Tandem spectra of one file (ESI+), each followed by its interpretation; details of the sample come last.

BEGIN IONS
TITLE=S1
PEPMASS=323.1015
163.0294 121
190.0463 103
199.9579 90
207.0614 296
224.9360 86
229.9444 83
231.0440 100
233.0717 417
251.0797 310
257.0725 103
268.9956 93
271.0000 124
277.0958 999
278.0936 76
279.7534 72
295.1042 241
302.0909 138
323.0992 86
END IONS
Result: Likely formula C18H14N2O4 ([M+H]+, ion C18H15N2O4+). This scan alone may not settle the call. (p = 0.77). Eluted at 110 s.
Fragment ions: 233.0717 C15H9N2O+ (loss of C3H6O3) | 251.0797 C15H11N2O2+ (loss of C3H4O2) | 277.0958 C17H13N2O2+ (loss of CH2O2) | 323.0992 precursor

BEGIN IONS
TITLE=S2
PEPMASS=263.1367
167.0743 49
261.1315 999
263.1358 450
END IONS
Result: Best ion formula, uncertain: C12H20N2NaO3+. This ion alone may not settle the call. Eluted at 110 s.

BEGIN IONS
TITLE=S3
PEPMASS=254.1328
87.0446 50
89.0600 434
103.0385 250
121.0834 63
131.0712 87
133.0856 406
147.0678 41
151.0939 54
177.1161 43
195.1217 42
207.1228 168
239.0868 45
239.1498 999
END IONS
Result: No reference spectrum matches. Formula: undetermined. Low-mass fragments fit 103.0385 C4H7O3+. Eluted at 110 s.

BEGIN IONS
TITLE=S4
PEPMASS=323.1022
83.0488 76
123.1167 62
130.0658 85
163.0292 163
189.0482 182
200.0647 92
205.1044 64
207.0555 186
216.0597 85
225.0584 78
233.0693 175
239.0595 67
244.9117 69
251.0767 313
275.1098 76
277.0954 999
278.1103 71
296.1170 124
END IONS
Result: Best ion formula, uncertain: C18H15N2O4+. (p = 0.60). Eluted at 110 s.
Fragment ions: 83.0488 C5H7O+ | 130.0658 C9H8N+ | 207.0555 C13H7N2O+ | 233.0693 C15H9N2O+ (loss of C3H6O3) | 277.0954 C17H13N2O2+ (loss of CH2O2)

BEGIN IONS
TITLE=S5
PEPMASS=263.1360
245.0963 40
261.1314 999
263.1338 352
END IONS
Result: Best ion formula, uncertain: C12H20N2NaO3+. This ion alone may not settle the call. Eluted at 111 s.

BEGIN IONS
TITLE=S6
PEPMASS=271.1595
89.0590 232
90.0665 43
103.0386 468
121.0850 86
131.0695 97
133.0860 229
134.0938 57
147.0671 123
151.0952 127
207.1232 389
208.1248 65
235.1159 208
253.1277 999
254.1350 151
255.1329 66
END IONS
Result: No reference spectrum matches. Formula: undetermined. Eluted at 114 s.

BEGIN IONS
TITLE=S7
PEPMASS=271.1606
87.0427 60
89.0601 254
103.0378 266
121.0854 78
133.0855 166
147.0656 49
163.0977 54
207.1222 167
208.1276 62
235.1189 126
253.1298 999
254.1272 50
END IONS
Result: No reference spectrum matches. Formula: undetermined. Low-mass fragments fit 121.0854 C5H13O3+, 103.0378 C4H7O3+. Eluted at 115 s.

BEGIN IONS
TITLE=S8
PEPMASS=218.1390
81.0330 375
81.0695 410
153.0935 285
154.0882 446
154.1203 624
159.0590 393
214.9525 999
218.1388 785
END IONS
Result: Ion formula C10H20NO4+; adduct and structure open. This scan alone may not settle the call. Eluted at 116 s.

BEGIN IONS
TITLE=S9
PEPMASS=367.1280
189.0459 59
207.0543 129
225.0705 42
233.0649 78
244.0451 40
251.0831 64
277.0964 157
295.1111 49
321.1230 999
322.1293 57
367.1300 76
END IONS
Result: Best ion formula, uncertain: C20H19N2O5+. This scan alone may not settle the call. (p = 0.90). Eluted at 130 s.
Fragment ions: 207.0543 C13H7N2O+ | 277.0964 C17H13N2O2+ (loss of C3H6O3) | 321.1230 C19H17N2O3+ (loss of CH2O2) | 367.1300 precursor

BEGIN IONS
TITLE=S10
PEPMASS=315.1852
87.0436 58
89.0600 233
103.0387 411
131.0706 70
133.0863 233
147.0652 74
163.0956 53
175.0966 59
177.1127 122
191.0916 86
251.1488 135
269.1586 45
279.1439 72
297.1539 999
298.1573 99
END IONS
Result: Reads as magnesium adduct ion (MgC15H31O3S+). (p = 0.50). Eluted at 131 s.

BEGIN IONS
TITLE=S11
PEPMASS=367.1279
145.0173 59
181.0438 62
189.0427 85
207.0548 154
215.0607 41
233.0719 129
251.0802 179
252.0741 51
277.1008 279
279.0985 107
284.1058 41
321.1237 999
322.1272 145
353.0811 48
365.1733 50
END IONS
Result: Best ion formula, uncertain: C20H19N2O5+. This scan alone may not settle the call. (p = 0.90). Eluted at 131 s.
Fragment ions: 207.0548 C13H7N2O+ | 233.0719 C15H9N2O+ | 251.0802 C15H11N2O2+ | 279.0985 C13H15N2O5+ (loss of C7H4) | 321.1237 C19H17N2O3+ (loss of CH2O2)

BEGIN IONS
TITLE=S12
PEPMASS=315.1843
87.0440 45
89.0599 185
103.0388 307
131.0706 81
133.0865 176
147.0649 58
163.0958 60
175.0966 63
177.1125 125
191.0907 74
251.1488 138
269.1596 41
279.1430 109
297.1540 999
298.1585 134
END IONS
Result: Reads as magnesium adduct ion (MgC15H31O3S+). (p = 0.50). Eluted at 132 s.

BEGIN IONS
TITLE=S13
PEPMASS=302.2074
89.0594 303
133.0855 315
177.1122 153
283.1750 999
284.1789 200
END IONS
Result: Reads as magnesium adduct ion (MgC16H31O2Na+). (p = 0.53). Eluted at 132 s.

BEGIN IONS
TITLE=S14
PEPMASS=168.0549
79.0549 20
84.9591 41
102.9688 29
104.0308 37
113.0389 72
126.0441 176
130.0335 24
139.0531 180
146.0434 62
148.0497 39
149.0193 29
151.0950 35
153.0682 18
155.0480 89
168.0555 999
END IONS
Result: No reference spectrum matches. Formula: undetermined. Mass differences fit C2H2O to 126.0441. Low-mass fragments fit 113.0389 C9H5+. Eluted at 133 s.

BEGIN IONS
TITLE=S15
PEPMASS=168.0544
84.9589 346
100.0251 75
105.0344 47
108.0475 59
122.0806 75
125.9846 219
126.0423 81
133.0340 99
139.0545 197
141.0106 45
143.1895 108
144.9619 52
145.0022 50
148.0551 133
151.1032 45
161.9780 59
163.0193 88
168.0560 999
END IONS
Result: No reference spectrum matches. Formula: undetermined. Low-mass fragments fit 122.0806 C4H12NO3+. Eluted at 134 s.

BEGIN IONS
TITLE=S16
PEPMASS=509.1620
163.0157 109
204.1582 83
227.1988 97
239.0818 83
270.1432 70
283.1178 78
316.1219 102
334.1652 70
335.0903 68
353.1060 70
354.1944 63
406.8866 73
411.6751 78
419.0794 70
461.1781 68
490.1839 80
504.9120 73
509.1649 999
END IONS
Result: Best ion formula, uncertain: C22H30NaO12+. This scan alone may not settle the call. Eluted at 139 s.

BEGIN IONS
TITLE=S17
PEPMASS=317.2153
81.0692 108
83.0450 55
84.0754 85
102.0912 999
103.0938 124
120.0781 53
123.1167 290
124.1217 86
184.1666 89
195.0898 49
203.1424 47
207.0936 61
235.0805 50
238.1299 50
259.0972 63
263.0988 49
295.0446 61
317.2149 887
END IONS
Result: Best ion formula, uncertain: C16H30NO5+. The selected precursor is its M+1 isotope peak. (p = 0.63). Eluted at 141 s.

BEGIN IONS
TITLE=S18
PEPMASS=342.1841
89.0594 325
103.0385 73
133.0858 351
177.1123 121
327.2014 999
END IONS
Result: Reads as magnesium adduct ion (MgC18H28N3S+). (p = 0.64). Eluted at 143 s.

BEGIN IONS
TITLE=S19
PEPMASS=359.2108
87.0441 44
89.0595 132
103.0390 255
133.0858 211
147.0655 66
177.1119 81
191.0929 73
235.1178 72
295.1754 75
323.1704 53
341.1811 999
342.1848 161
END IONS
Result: Reads as magnesium adduct ion (MgC17H35O4S+). (p = 0.81). Eluted at 144 s.

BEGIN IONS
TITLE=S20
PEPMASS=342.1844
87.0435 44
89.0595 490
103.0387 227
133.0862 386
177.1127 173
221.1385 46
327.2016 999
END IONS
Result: Reads as magnesium adduct ion (MgC18H28N3S+). (p = 0.64). Eluted at 144 s.

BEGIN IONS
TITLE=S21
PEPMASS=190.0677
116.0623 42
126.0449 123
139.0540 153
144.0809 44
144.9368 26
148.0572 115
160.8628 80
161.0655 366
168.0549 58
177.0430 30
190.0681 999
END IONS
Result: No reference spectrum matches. Formula: undetermined. Mass differences fit C2H2O to 148.0572. Low-mass fragments fit 144.0809 C10H10N+. Eluted at 144 s.

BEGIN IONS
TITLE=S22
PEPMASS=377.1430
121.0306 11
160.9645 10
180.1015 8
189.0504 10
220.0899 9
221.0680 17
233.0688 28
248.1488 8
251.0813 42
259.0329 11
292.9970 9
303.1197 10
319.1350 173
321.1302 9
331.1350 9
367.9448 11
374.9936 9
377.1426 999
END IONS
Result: Best ion formula, uncertain: C14H26NaO10+. This scan alone may not settle the call. (p = 0.72). Eluted at 144 s.
Fragment ions: 319.1350 C12H24NaO8+ (loss of C2H2O2) | 331.1350 C13H24NaO8+ (loss of CH2O2) | 377.1426 precursor

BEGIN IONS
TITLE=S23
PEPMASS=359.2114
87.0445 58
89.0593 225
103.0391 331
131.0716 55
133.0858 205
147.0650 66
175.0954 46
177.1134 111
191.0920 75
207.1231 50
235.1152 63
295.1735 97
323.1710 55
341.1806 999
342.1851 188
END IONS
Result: Reads as magnesium adduct ion (MgC17H35O4S+). (p = 0.81). Eluted at 145 s.

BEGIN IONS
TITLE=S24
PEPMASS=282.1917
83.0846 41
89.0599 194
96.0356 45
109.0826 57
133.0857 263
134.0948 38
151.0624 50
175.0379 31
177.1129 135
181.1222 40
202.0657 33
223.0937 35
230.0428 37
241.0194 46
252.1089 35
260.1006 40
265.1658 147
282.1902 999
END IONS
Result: Ion formula C12H28NO6+; adduct and structure open. This scan alone may not settle the call. (p = 0.90). Eluted at 147 s.
Fragment ions: 83.0846 C6H11+ | 89.0599 C4H9O2+ | 177.1129 C8H17O4+ | 181.1222 C11H17O2+ | 282.1902 precursor

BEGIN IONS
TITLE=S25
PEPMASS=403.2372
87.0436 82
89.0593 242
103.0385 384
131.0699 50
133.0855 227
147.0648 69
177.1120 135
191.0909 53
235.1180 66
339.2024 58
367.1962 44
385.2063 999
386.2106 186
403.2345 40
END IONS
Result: Reads as magnesium adduct ion (MgC14H36N4O6Na+). (p = 0.73). Eluted at 151 s.

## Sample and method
Source: Homo sapiens
MS platform: maXis
Study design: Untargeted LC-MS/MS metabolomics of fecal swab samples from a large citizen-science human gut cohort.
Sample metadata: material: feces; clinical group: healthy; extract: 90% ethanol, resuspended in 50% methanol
Data set: AmericanGut3K dataset
Keywords: Fecal
